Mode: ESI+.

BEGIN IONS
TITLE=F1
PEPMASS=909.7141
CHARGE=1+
67.0550 357 C5H7+
69.0706 292 C5H9+
81.0705 457 C6H9+
83.0861 306 C6H11+
93.0703 254 C7H9+
95.0860 396 C7H11+
247.1300 339
335.2190 289
539.3696 220
821.6257 999
END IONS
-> Best ion formula, uncertain: C55H98NaO8+. Retention 22.9 min.

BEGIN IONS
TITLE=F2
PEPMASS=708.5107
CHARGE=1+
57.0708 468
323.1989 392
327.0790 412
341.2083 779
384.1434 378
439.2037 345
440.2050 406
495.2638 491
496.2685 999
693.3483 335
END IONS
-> No confident formula. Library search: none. Retention 22.8 min.

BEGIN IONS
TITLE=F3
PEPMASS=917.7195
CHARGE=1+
67.0551 605 C5H7+
69.0707 343 C5H9+
79.0549 330 C6H7+
81.0705 668 C6H9+
93.0704 428 C7H9+
95.0861 666 C7H11+
317.2087 599
635.4639 474
637.4797 449
917.7189 999 C57H98NaO7+ precursor
END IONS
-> Best ion formula, uncertain: C57H98NaO7+. Retention 22.9 min.

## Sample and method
Organism listed for the study: Homo sapiens
Acquired on: Q Exactive Plus
Study design: Blood plasma lipid extracts from lean non-diabetic, obese non-diabetic and obese type 2 diabetic individuals were profiled to identify and quantify oxidized complex lipids (epilipidome). The design compares three phenotype groups with about 50 individuals each.
Dataset: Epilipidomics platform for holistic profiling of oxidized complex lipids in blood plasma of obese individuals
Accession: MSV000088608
